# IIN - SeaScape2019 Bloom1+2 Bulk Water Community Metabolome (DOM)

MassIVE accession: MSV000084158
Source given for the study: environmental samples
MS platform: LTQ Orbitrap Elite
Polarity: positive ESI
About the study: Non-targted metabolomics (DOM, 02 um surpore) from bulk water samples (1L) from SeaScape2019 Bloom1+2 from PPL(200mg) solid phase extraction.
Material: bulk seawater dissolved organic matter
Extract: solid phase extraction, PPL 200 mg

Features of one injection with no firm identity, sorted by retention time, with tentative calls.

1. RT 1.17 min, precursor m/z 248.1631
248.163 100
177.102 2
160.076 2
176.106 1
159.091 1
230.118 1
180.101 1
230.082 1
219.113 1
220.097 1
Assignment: Composition C15H22NO2+; not identified further.

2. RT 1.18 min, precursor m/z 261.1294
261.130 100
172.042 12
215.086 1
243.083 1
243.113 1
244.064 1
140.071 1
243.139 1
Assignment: Composition C10H22NaO6+; not identified further. Another ion of the same compound would help confirm this.

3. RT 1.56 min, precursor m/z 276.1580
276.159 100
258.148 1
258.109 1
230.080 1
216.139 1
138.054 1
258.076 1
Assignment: Ion formula probably C16H22NO3+.

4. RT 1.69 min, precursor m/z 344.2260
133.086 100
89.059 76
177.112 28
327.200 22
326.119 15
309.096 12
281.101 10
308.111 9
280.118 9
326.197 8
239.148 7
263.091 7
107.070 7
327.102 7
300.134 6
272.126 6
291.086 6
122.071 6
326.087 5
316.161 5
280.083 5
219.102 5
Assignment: Tentatively heptaethylene glycol, OCCOCCOCCOCCOCCOCCOCCO (C14H30O8, [M+NH4]+). This scan alone may not settle the call.
Structure candidates for C14H30O8 [M+NH4]+, most likely first: heptaethylene glycol, OCCOCCOCCOCCOCCOCCOCCO 58%; not listed 42%
Peak formulas, by exact mass: 89.059 = C4H9O2+; 107.070 = C4H11O3+; 133.086 = C6H13O3+; 177.112 = C8H17O4+ (loss of C6H17NO4); 239.148 = C10H23O6+ (loss of C4H11NO2); 327.200 = C14H31O8+ (loss of NH3)

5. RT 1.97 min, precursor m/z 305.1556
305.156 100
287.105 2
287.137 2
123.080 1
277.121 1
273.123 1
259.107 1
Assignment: Ion formula probably C12H26NaO7+. Another ion of the same compound would help confirm this.

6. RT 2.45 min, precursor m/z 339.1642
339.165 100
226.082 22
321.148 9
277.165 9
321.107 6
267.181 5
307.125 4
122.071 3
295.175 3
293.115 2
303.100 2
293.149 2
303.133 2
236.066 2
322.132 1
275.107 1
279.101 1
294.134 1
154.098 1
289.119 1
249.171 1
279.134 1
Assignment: Ion formula probably C15H23N4O5+. This spectrum alone may not be enough to confirm it.
Structure candidates for C15H22N4O5 [M+H]+, most likely first: CC(C)CC(NC(=O)C1OC1C(=O)O)C(=O)NCCc1cnc[nH]1 (in silico) 11%; not listed 89%
Peak formulas, by exact mass: 122.071 = C6H8N3+; 154.098 = C7H12N3O+ (loss of C8H11NO4); 226.082 = C9H12N3O4+ (loss of C6H11NO); 236.066 = C10H10N3O4+ (loss of C5H13NO); 267.181 = C13H23N4O2+ (loss of C2O3); 277.165 = C14H21N4O2+ (loss of CH2O3); 295.175 = C14H23N4O3+ (loss of CO2); 339.165 = C15H23N4O5+ (precursor)

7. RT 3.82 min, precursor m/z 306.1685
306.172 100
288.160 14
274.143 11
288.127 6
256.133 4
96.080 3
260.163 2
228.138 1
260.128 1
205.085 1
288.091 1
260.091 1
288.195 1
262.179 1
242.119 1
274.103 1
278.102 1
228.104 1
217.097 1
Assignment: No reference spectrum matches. No formula scored well. Neutral losses: CH4O to 274.143, CH2O2 to 260.163. Small ions: 96.080 C6H10N+.

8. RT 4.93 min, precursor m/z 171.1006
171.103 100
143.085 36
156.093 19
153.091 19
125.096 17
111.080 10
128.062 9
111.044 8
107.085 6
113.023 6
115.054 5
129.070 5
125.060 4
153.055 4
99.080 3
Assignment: C9H15O3+; most likely C9H14O3 as [M+H]+. No structure assigned.

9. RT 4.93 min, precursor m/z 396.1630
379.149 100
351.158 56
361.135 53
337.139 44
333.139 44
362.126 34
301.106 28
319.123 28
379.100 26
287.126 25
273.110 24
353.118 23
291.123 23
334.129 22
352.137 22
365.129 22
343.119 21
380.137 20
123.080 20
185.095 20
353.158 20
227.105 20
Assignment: Ion formula probably C19H26NO8+.

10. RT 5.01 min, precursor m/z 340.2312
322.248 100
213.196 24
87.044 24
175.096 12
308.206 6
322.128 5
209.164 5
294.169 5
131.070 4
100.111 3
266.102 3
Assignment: Ion formula probably C15H34NO7+. This spectrum alone may not be enough to confirm it.

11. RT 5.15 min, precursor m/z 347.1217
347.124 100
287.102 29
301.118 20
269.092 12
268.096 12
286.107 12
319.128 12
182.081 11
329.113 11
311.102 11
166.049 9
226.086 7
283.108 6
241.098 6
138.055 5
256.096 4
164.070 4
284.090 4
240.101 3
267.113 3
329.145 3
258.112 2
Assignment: C17H19N2O6+; most likely C17H18N2O6 as [M+H]+. No structure assigned.
Peak formulas, by exact mass: 138.055 = C7H8NO2+; 164.070 = C9H10NO2+ (loss of C8H9NO4); 166.049 = C8H8NO3+ (loss of C9H11NO3); 182.081 = C9H12NO3+ (loss of C8H7NO3); 226.086 = C14H12NO2+ (loss of C3H7NO4); 240.101 = C15H14NO2+ (loss of C2H5NO4); 256.096 = C15H14NO3+ (loss of C2H5NO3); 258.112 = C15H16NO3+ (loss of C2H3NO3); 268.096 = C16H14NO3+ (loss of CH5NO3); 269.092 = C15H13N2O3+ (loss of C2H6O3); 284.090 = C16H14NO4+ (loss of CH5NO2); 286.107 = C16H16NO4+ (loss of CH3NO2); 287.102 = C15H15N2O4+ (loss of C2H4O2); 301.118 = C16H17N2O4+ (loss of CH2O2); 311.102 = C17H15N2O4+ (loss of 2 H2O); 319.128 = C16H19N2O5+ (loss of CO); 329.113 = C17H17N2O5+ (loss of H2O); 347.124 = C17H19N2O6+ (precursor)

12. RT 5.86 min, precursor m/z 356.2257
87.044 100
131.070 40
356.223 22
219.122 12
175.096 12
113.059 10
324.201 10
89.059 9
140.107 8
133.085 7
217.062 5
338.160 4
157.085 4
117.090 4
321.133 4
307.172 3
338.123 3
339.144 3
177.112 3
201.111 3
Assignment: C15H34NO8+; most likely C15H30O8 as [M+NH4]+. No structure assigned.
Peak formulas, by exact mass: 87.044 = C4H7O2+; 89.059 = C4H9O2+; 113.059 = C6H9O2+; 131.070 = C6H11O3+; 133.085 = C6H13O3+; 175.096 = C8H15O4+ (loss of C7H19NO4); 324.201 = C14H30NO7+ (loss of CH4O); 356.223 = C15H34NO8+ (precursor)

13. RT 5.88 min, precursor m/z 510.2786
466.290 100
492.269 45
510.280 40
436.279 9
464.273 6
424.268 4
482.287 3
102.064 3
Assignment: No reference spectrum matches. Formula candidates: C25H40N3O8+, score 0.82. Top candidate: [M+H]+ of C25H39N3O8. If C25H40N3O8+: assigned ions: 492.269 C25H38N3O7+, 466.290 C24H40N3O6+, 464.273 C24H38N3O6+, 436.279 C23H38N3O5+, 424.268 C23H38NO6+. Neutral losses: H2O to 492.269, CO2 to 466.290.

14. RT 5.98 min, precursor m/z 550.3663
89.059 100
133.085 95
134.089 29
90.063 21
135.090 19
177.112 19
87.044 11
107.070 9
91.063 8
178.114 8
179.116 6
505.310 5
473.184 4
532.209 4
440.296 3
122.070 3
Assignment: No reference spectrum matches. No formula scored well. Small ions: 133.085 C6H13O3+, 107.070 C4H11O3+, 89.059 C4H9O2+, 87.044 C4H7O2+. Often a marker: 133.085 (polyethylene glycol unit), 89.059 (polyethylene glycol unit); isomers are possible.

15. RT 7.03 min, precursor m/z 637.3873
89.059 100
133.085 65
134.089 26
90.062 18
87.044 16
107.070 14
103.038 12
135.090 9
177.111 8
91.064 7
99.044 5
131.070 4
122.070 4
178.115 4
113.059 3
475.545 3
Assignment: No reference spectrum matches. Formula candidates: C30H57N2O12+, score 0.32. Small ions: 133.085 C6H13O3+, 107.070 C4H11O3+, 103.038 C4H7O3+, 99.044 C5H7O2+, 89.059 C4H9O2+, 87.044 C4H7O2+. Often a marker: 133.085 (polyethylene glycol unit), 89.059 (polyethylene glycol unit); isomers are possible.
